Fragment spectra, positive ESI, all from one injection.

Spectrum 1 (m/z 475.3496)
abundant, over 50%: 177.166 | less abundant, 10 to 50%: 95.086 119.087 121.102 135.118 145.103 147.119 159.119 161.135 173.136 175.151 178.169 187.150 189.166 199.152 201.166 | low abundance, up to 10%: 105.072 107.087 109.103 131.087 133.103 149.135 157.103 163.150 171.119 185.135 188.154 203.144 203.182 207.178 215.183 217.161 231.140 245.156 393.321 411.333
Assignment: Low-mass fragments fit 157.103 C12H13+, 135.118 C10H15+, 121.102 C9H13+, 95.086 C7H11+. Retention time: 5.1 min.

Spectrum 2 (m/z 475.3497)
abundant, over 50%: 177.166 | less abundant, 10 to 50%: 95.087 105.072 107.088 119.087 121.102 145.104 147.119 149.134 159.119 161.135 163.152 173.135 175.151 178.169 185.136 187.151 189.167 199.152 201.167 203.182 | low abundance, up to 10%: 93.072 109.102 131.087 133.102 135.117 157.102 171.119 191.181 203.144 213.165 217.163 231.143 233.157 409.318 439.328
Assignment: Low-mass fragments fit 157.102 C12H13+, 149.134 C11H17+, 135.117 C10H15+, 133.102 C10H13+, 131.087 C10H11+, 121.102 C9H13+, 109.102 C8H13+. Retention time: 5.1 min.

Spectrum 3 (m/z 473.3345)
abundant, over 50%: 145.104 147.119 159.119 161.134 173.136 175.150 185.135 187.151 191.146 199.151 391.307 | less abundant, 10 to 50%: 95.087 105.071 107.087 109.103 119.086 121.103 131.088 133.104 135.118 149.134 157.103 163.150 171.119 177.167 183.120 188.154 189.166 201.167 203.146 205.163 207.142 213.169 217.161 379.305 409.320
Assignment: Losses from the precursor: CH2O2 + H2O to 409.320. Low-mass fragments fit 119.086 C9H11+, 105.071 C8H9+, 95.087 C7H11+. Retention time: 5.2 min.

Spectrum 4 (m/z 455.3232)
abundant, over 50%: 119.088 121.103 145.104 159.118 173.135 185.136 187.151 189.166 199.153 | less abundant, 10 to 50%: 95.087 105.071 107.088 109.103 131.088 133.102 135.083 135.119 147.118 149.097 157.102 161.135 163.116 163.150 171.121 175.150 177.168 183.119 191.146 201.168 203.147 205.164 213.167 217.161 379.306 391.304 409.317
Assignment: Losses from the precursor: CH2O2 to 409.317. Low-mass fragments fit 157.102 C12H13+, 149.097 C10H13O+, 147.118 C11H15+, 133.102 C10H13+, 121.103 C9H13+. Retention time: 5.2 min.

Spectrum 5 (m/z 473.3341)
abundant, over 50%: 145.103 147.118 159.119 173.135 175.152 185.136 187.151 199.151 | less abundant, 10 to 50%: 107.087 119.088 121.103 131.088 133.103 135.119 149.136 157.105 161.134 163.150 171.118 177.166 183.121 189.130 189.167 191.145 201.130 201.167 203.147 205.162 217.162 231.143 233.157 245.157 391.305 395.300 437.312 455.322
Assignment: Losses from the precursor: H2O to 455.322, 2 H2O to 437.312. Low-mass fragments fit 171.118 C13H15+, 147.118 C11H15+, 107.087 C8H11+. Retention time: 5.5 min.

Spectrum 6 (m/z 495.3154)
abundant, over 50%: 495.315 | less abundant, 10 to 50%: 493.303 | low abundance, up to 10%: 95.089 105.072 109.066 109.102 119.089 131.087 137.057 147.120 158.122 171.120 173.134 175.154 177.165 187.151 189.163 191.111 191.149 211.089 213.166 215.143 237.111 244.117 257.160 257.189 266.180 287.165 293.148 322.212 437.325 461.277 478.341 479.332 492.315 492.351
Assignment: Low-mass fragments fit 173.134 C13H17+, 109.102 C8H13+, 109.066 C7H9O+. Retention time: 5.5 min.

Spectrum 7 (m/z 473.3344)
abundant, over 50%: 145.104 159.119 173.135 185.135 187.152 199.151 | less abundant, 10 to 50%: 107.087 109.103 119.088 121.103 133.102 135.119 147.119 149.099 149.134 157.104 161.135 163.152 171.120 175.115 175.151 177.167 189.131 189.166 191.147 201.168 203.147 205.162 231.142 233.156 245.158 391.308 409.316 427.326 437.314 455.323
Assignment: Losses from the precursor: H2O to 455.323, 2 H2O to 437.314. Low-mass fragments fit 133.102 C10H13+. Retention time: 5.5 min.

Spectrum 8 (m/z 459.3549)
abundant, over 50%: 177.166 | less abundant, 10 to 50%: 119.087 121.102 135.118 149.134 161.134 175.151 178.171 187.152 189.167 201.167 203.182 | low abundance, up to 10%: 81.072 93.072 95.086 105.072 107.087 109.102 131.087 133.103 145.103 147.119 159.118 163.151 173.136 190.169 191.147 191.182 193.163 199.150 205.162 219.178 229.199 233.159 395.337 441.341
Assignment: Low-mass fragments fit 159.118 C12H15+, 135.118 C10H15+, 131.087 C10H11+, 121.102 C9H13+, 109.102 C8H13+, 95.086 C7H11+. Retention time: 5.7 min.

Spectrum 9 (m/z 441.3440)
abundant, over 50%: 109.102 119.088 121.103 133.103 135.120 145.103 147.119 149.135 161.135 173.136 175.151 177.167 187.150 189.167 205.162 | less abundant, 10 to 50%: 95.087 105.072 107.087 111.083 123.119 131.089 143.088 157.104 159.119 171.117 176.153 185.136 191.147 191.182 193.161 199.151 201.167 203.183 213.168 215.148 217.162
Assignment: Low-mass fragments fit 171.117 C13H15+, 109.102 C8H13+, 95.087 C7H11+. Retention time: 5.7 min.

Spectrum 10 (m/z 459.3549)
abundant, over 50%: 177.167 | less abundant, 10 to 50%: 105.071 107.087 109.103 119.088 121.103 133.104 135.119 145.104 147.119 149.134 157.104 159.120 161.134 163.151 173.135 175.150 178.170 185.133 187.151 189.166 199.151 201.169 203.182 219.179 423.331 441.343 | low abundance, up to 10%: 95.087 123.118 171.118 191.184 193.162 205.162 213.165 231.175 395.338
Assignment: Losses from the precursor: H2O to 441.343. Low-mass fragments fit 171.118 C13H15+, 105.071 C8H9+, 95.087 C7H11+. Retention time: 5.7 min.

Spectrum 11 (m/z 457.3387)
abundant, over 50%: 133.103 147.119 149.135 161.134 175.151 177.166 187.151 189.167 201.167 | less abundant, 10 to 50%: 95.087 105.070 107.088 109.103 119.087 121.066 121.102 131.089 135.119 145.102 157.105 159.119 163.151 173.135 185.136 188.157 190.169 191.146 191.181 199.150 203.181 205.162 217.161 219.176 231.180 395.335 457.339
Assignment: Low-mass fragments fit 145.102 C11H13+, 121.102 C9H13+, 119.087 C9H11+, 105.070 C8H9+. Retention time: 5.9 min.

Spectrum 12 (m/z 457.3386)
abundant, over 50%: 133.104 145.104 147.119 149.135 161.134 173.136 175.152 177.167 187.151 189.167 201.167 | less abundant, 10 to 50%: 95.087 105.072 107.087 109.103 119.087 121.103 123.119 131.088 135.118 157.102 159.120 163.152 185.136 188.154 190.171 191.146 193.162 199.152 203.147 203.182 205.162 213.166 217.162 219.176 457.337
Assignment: Low-mass fragments fit 157.102 C12H13+, 135.118 C10H15+, 119.087 C9H11+. Retention time: 5.9 min.

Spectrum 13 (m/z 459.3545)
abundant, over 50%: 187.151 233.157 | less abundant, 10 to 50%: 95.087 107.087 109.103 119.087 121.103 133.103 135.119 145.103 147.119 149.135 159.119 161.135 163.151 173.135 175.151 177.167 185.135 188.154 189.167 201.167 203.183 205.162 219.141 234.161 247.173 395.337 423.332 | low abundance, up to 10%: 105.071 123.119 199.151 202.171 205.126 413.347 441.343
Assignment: Losses from the precursor: CH2O2 + H2O to 395.337. Low-mass fragments fit 105.071 C8H9+. Retention time: 6.0 min.

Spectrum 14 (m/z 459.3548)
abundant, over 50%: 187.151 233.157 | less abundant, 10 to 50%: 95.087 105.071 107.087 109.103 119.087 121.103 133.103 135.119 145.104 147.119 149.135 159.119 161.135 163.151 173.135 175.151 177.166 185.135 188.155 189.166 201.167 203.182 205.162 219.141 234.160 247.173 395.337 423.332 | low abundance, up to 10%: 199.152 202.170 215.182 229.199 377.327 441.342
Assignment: Losses from the precursor: 2 H2O to 423.332, CH2O2 + H2O to 395.337. Low-mass fragments fit 133.103 C10H13+, 105.071 C8H9+. Retention time: 6.1 min.

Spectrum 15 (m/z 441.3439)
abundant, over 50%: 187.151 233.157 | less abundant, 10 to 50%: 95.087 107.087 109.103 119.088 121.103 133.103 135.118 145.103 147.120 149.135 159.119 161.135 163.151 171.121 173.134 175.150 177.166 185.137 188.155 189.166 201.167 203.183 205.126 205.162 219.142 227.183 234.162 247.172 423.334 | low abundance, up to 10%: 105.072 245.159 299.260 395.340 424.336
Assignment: Losses from the precursor: H2O to 423.334. Low-mass fragments fit 135.118 C10H15+. Retention time: 6.1 min.

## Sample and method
Source: Ceratotherium simum simum
MS platform: maXis
Preparation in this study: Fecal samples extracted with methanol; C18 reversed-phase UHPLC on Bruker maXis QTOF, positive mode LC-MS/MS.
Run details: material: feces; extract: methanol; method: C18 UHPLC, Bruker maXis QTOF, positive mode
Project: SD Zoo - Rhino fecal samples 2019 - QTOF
